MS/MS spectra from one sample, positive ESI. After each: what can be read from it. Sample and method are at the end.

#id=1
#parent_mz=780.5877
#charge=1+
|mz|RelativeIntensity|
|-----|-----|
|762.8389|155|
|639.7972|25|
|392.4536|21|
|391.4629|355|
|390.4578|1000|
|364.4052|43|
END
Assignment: Best ion formula, uncertain: C45H83NO7P+. Some main peaks are unassigned, so the spectrum may be mixed. tR 3640 s.

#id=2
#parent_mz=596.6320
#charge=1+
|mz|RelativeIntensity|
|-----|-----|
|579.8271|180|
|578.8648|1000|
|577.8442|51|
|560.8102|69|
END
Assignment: Best ion formula, uncertain: C39H82NO2+. tR 3642 s.

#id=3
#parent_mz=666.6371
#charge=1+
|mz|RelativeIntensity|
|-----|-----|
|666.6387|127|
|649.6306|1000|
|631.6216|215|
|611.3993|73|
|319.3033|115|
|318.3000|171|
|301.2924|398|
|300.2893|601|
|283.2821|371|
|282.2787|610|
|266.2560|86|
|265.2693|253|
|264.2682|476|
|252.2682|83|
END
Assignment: The ion is C42H84NO4+. tR 3644 s.

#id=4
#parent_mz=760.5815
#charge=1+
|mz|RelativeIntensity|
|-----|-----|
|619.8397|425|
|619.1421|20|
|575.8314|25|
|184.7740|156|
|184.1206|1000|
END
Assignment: Best ion formula, uncertain: C42H83NO8P+. A better scan would help confirm this. Some main peaks are unassigned, so the spectrum may be mixed. tR 3648 s.

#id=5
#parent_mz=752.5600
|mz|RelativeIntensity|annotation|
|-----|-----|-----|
|590.5852|72|C39H76NO2+|
|574.5889|60|C39H76NO+|
|572.5746|58|C39H74NO+|
|390.2753|132|C20H41NO4P+|
|389.3049|107|C25H41O3+|
|363.2881|489|C23H39O3+|
|361.2724|158|C23H37O3+|
|292.2995|58|C20H38N+|
|282.2782|97|C18H36NO+|
|278.2834|66|C19H36N+|
|271.2397|46|C20H31+|
|264.2679|1000|C18H34N+|
|252.2677|88|C17H34N+|
|250.2524|93|C17H32N+|
END
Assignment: Best ion formula, uncertain: C43H79NO7P+. Estimated probability 0.51. tR 3648 s.

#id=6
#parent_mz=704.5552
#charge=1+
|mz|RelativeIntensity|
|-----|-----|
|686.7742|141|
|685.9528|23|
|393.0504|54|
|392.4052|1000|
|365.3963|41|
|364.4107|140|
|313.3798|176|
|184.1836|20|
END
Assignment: The ion is C39H79NO7P+. A better scan would help confirm this. tR 3652 s.

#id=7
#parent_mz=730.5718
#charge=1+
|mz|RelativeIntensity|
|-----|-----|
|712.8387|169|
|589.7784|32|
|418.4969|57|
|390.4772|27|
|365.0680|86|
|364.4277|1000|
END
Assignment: Best ion formula, uncertain: C41H81NO7P+. Some main peaks are unassigned, so the spectrum may be mixed. tR 3657 s.

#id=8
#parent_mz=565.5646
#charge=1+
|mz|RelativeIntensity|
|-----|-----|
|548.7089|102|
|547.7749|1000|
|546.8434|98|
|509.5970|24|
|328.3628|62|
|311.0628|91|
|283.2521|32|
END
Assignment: The ion is C36H73N2O2+. A better scan would help confirm this. Some main peaks are unassigned, so the spectrum may be mixed. tR 3657 s.

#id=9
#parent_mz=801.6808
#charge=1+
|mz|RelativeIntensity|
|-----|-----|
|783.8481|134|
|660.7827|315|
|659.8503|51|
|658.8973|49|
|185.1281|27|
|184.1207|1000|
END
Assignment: Tentatively the lipid SM 41:1;O2 (C46H94N2O6P, [M]+). A better scan would help confirm this. Estimated probability 0.69. tR 3664 s.

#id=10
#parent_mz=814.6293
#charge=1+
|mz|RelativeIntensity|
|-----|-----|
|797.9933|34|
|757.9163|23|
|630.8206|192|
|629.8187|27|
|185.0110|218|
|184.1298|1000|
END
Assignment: Best ion formula, uncertain: C46H89NO8P+. Some main peaks are unassigned, so the spectrum may be mixed. tR 3666 s.

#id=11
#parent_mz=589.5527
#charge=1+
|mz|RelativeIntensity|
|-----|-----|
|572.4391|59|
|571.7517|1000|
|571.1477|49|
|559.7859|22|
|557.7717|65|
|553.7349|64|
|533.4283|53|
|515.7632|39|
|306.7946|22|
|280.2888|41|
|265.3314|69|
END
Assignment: The ion is C39H73O3+. A better scan would help confirm this. tR 3666 s.

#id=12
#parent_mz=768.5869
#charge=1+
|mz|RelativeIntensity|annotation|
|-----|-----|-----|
|405.3351|467|C26H45O3+|
|391.3197|1000|C25H43O3+|
|378.2756|252|C19H41NO4P+|
|280.2991|357|C19H38N+|
|266.2835|162|C18H36N+|
|184.0728|287|C5H15NO4P+|
|135.1164|148|C10H15+|
|123.1166|129|C9H15+|
|121.1008|261|C9H13+|
|109.1009|269|C8H13+|
|107.0853|175|C8H11+|
|97.1010|100|C7H13+|
|95.0853|481|C7H11+|
|93.0697|215|C7H9+|
END
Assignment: Best ion formula, uncertain: C44H83NO7P+. Likely class: Glycerophospholipids. Estimated probability 0.83. tR 3666 s.

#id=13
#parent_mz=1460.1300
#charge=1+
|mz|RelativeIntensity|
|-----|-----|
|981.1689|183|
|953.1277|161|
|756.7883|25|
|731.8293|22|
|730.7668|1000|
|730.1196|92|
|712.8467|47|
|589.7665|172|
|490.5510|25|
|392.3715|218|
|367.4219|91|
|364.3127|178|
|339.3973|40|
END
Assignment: Best ion formula, uncertain: C82H161N2O14P2+. This ion alone may not settle the call. Some main peaks are unassigned, so the spectrum may be mixed. tR 3667 s.

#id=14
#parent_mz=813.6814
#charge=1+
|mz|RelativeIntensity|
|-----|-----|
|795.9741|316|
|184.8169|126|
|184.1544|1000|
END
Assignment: Best ion formula, uncertain: C47H94N2O6P+. A better scan would help confirm this. Some main peaks are unassigned, so the spectrum may be mixed. tR 3671 s.

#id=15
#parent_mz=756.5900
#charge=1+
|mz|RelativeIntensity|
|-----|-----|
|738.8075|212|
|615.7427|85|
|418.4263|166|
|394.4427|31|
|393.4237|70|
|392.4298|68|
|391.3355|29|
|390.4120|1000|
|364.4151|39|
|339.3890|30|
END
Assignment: The ion is C43H83NO7P+. A better scan would help confirm this. tR 3672 s.

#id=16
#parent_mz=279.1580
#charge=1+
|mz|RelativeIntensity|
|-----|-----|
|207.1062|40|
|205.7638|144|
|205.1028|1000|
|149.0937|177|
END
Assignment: Best ion formula, uncertain: C16H23O4+. A better scan would help confirm this. tR 3675 s.

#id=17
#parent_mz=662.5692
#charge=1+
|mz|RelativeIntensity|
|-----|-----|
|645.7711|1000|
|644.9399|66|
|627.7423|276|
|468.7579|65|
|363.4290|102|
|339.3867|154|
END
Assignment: The ion is C41H76NO5+. A better scan would help confirm this. Some main peaks are unassigned, so the spectrum may be mixed. tR 3684 s.

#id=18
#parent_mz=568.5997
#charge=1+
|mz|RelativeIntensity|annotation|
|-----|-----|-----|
|568.6018|1000|C37H78NO2+ (precursor)|
|550.5923|28|C37H76NO+|
|522.5596|20|C35H72NO+|
|328.3574|11||
|312.3258|16|C20H42NO+|
|300.3255|374|C19H42NO+|
|296.3306|55|C20H42N+|
|282.3150|12||
|272.2943|9||
|268.2713|69||
|267.2678|70|C18H35O+|
|254.2837|8||
|111.1166|12||
|97.1011|18|C7H13+|
END
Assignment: Best ion formula, uncertain: C37H78NO2+. A better scan would help confirm this. Estimated probability 0.63. tR 3694 s.

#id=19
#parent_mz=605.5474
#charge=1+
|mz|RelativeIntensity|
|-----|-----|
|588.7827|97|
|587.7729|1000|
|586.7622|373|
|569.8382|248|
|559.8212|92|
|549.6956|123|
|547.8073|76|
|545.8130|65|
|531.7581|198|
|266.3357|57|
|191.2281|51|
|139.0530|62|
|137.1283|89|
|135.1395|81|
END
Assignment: The ion is C39H73O4+. A better scan would help confirm this. tR 3695 s.

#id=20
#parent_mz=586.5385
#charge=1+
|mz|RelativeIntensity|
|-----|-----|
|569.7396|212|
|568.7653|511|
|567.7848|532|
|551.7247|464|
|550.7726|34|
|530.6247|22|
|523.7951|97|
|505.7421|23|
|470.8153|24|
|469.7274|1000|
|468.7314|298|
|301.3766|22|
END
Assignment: Best ion formula, uncertain: C35H72NO5+. Some main peaks are unassigned, so the spectrum may be mixed. tR 3695 s.

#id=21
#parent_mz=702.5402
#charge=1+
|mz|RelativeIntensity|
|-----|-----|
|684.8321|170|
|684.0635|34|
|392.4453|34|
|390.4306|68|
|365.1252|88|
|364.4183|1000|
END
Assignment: Best ion formula, uncertain: C39H77NO7P+. Some main peaks are unassigned, so the spectrum may be mixed. tR 3696 s.

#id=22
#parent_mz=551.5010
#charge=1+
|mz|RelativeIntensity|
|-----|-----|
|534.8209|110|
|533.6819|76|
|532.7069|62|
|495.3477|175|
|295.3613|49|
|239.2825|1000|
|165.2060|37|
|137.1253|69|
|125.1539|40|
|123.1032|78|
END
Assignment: The ion is C35H67O4+. A better scan would help confirm this. tR 3698 s.

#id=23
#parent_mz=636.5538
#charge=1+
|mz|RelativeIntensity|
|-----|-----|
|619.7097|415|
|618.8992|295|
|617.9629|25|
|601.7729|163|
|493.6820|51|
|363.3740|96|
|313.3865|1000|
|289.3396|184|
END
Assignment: Best ion formula, uncertain: C39H74NO5+. A better scan would help confirm this. Some main peaks are unassigned, so the spectrum may be mixed. tR 3698 s.

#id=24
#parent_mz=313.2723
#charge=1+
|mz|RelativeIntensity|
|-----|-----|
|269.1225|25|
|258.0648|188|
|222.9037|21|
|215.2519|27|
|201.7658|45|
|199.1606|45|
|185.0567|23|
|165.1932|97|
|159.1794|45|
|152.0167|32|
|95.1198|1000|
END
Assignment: The ion is C19H37O3+. A better scan would help confirm this. Some main peaks are unassigned, so the spectrum may be mixed. tR 3699 s.

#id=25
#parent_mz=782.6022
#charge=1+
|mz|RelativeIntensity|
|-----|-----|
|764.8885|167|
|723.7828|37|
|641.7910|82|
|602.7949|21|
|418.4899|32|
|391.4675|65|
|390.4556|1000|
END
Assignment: Best ion formula, uncertain: C45H85NO7P+. A better scan would help confirm this. Some main peaks are unassigned, so the spectrum may be mixed. tR 3699 s.

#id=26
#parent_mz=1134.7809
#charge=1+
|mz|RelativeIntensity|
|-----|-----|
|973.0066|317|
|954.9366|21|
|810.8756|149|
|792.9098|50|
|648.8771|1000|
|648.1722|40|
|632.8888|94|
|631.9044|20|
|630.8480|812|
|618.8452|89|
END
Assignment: The ion is C60H112NO18+. A better scan would help confirm this. Some main peaks are unassigned, so the spectrum may be mixed. tR 3702 s.

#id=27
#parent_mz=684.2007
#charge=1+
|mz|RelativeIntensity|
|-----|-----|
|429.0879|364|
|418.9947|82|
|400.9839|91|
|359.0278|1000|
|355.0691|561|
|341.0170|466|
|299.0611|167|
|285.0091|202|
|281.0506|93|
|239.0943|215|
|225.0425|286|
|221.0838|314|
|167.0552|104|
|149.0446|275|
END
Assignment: Likely siloxane background ion. Estimated probability 0.95. tR 3703 s.

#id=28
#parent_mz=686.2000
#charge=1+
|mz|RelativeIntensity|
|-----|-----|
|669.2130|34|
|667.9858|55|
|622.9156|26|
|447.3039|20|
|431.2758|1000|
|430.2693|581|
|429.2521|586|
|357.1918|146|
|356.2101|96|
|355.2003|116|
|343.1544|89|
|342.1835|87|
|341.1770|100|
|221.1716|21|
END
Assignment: Likely siloxane background ion. A better scan would help confirm this. Estimated probability 0.93. tR 3705 s.

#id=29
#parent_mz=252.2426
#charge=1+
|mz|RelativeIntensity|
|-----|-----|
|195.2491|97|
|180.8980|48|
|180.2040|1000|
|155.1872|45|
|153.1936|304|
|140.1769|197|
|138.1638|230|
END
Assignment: The ion is C15H30N3+. A better scan would help confirm this. Some main peaks are unassigned, so the spectrum may be mixed. tR 3705 s.

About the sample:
Organism: Homo sapiens
Instrument: LTQ Orbitrap Velos
Preparation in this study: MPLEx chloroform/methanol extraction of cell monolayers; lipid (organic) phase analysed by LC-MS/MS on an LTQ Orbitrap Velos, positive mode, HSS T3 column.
Sample: method: lipidomics LC-MS/MS positive mode, HSS T3 column, LTQ Orbitrap Velos; time: 12 h; treatment: icMERS-CoV infection; material: primary human airway epithelial cells
Data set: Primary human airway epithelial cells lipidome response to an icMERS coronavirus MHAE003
